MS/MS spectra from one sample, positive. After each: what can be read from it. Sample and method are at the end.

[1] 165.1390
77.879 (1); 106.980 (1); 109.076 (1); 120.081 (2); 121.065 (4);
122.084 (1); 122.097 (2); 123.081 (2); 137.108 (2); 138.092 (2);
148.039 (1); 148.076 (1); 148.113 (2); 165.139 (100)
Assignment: Best ion formula, uncertain: C10H17N2+. Retention 1.5 min.

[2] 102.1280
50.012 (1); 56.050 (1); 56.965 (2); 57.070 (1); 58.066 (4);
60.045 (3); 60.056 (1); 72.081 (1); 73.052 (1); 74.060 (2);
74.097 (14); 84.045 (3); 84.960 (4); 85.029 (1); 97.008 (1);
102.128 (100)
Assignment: Likely Triethylamine, CCN(CC)CC (C6H15N, [M+H]+). Retention 1.6 min.
Ranked candidates for C6H15N [M+H]+: Triethylamine, CCN(CC)CC (72%); something else (28%)
Peaks: 57.070 = C4H9+ (loss of C2H7N); 58.066 = C3H8N+ (loss of C3H8); 72.081 = C4H10N+ (loss of C2H6); 74.097 = C4H12N+ (loss of C2H4); 102.128 = precursor

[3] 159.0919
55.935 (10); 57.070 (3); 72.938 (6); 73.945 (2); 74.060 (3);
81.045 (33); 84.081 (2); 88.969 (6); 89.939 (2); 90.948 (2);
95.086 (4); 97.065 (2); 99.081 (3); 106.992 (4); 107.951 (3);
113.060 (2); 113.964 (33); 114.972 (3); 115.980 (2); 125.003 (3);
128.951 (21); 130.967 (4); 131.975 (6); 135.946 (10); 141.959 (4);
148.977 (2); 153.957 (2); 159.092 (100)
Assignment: Likely formula C10H10N2 ([M+H]+, ion C10H11N2+). Retention 1.6 min.

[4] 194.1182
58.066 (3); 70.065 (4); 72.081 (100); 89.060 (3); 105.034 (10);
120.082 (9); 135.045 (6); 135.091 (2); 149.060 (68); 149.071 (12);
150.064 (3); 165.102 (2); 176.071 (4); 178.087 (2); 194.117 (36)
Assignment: Likely formula C11H15NO2 ([M+H]+, ion C11H16NO2+). Retention 1.6 min.
Ranked candidates for C11H15NO2 [M+H]+: 2-(Dimethylamino)ethyl benzoate, CN(C)CCOC(=O)c1ccccc1 (40%); something else (60%)
Peaks: 72.081 = C4H10N+; 105.034 = C7H5O+ (loss of C4H11NO); 120.082 = C8H10N+ (loss of C3H6O2); 135.045 = C8H7O2+ (loss of C3H9N); 149.060 = C9H9O2+ (loss of C2H7N); 194.117 = precursor

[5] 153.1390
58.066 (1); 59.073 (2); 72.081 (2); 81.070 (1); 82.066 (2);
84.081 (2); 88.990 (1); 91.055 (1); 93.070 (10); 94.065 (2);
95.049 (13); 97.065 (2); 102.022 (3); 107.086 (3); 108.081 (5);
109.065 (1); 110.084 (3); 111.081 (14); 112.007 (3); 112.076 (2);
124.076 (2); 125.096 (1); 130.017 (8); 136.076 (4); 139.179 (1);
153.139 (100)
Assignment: Ion formula C9H17N2+; adduct and structure open. Retention 1.7 min.

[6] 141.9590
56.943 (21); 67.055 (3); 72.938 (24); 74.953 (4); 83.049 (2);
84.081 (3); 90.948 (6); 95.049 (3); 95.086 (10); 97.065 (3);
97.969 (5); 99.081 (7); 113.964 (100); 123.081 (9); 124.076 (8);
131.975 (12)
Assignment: Probably not a sample metabolite as such: iron adduct ion, FeC3H4NO2+. Retention 1.8 min.

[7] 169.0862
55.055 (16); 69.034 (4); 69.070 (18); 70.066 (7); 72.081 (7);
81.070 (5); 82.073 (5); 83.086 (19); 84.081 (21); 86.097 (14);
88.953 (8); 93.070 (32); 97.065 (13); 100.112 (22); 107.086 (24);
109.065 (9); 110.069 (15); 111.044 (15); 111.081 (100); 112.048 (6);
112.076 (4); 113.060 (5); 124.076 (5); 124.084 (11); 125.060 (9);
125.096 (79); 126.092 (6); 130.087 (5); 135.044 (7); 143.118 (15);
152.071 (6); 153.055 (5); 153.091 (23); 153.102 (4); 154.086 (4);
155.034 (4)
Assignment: Mass differences fit CO2 to 125.096, C3H2O3 to 83.086. Low-mass fragments fit 153.055 C8H9O3+, 125.096 C8H13O+, 125.060 C7H9O2+, 111.081 C7H11O+, 111.044 C6H7O2+, 109.065 C7H9O+, 107.086 C8H11+, 97.065 C6H9O+, 93.070 C7H9+, 83.086 C6H11+, 81.070 C6H9+, 69.070 C5H9+, 55.055 C4H7+. No confident formula. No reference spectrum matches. Retention 1.9 min.

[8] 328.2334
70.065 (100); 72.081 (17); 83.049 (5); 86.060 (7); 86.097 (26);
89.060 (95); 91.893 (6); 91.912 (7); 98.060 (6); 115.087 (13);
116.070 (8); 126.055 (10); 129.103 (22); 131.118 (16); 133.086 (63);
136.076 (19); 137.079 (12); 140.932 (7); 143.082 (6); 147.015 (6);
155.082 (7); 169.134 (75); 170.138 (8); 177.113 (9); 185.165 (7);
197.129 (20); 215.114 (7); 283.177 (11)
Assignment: Low-mass fragments fit 169.134 C9H17N2O+, 143.082 C6H11N2O2+, 131.118 C6H15N2O+, 129.103 C6H13N2O+, 126.055 C6H8NO2+, 116.070 C5H10NO2+, 115.087 C5H11N2O+, 98.060 C5H8NO+, 89.060 C4H9O2+, 86.097 C5H12N+, 86.060 C4H8NO+, 72.081 C4H10N+, 70.065 C4H8N+. No confident formula. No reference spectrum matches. Retention 1.9 min.

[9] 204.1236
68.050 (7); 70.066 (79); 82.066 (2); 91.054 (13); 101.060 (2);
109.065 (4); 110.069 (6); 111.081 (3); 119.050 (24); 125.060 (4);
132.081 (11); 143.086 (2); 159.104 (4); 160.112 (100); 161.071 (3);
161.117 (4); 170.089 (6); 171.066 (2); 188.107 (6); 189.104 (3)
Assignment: Ion formula C9H18NO4+; adduct and structure open. A better scan would help confirm this. Retention 1.9 min.
Peaks: 91.054 = C7H7+; 109.065 = C7H9O+ (loss of C2H9NO3); 119.050 = C8H7O+ (loss of CH11NO3)

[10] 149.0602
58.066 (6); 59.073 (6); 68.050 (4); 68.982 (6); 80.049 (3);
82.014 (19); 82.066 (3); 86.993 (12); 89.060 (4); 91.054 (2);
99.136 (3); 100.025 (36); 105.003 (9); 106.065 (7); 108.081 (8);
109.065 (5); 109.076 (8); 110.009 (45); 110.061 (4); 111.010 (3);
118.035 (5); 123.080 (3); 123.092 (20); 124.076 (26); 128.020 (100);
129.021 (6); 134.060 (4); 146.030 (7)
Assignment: Ion formula C9H9O2+; adduct and structure open. A better scan would help confirm this. Some main peaks are unassigned, so the spectrum may be mixed. Retention 1.9 min.

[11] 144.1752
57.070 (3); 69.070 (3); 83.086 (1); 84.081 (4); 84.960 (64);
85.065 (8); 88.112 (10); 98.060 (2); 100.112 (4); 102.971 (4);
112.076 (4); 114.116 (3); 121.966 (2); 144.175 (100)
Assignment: Best ion formula, uncertain: C9H22N+. Retention 1.9 min.

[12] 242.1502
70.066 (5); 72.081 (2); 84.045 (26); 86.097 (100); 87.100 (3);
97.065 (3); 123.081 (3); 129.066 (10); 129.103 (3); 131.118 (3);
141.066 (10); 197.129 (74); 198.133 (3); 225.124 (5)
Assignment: [M+H]+ of C11H19N3O3; a weak lead is CC(C)CC1NC(=O)C(CCC(N)=O)NC1=O or something close to it. Retention 1.9 min.
Ranked candidates for C11H19N3O3 [M+H]+: CC(C)CC1NC(=O)C(CCC(N)=O)NC1=O (51%); CC(C)CC(NC(=O)C1CCC(=O)N1)C(N)=O (14%); something else (35%)
Peaks: 70.066 = C4H8N+; 84.045 = C4H6NO+; 86.097 = C5H12N+; 129.066 = C5H9N2O2+; 141.066 = C6H9N2O2+; 197.129 = C10H17N2O2+ (loss of CH3NO); 225.124 = C11H17N2O3+ (loss of NH3)

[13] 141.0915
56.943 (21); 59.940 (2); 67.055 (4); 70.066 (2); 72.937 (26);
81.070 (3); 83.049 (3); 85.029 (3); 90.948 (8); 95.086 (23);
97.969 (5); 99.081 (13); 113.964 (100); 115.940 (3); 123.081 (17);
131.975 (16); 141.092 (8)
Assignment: Likely formula C8H12O2 ([M+H]+, ion C8H13O2+). Some main peaks are unassigned, so the spectrum may be mixed. Retention 1.9 min.

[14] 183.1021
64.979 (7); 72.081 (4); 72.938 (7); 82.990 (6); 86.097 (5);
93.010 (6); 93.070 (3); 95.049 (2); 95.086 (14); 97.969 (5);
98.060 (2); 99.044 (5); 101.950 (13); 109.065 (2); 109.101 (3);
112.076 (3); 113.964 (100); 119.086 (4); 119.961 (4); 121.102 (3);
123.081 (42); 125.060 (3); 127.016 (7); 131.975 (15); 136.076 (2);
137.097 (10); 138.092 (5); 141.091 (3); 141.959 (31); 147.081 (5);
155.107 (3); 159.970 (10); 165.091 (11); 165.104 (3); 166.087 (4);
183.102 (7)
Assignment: Likely formula C10H14O3 ([M+H]+, ion C10H15O3+). Some main peaks are unassigned, so the spectrum may be mixed. Retention 1.9 min.

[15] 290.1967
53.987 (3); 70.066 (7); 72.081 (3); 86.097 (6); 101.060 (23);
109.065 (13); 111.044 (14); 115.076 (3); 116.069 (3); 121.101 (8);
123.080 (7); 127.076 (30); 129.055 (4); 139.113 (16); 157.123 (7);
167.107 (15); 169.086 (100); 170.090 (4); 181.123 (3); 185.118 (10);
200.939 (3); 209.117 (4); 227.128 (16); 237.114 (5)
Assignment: Best ion formula, uncertain: C14H28NO5+. Some main peaks are unassigned, so the spectrum may be mixed. Retention 1.9 min.

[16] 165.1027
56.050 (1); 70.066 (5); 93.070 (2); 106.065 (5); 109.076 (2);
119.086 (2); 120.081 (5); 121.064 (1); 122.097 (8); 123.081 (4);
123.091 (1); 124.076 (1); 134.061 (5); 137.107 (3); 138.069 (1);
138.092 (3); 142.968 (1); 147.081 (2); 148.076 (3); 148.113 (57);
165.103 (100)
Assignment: Best ion formula, uncertain: C9H13N2O+. Retention 2.0 min.

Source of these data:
Sample origin: Homo sapiens
Instrument: Q Exactive
Method: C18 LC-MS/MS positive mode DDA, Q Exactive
Material: tooth crown (enamel and dentin)
Treatment: peroxymonosulfate bleaching
Data set: phase 3 300 human teeth samples
Tags: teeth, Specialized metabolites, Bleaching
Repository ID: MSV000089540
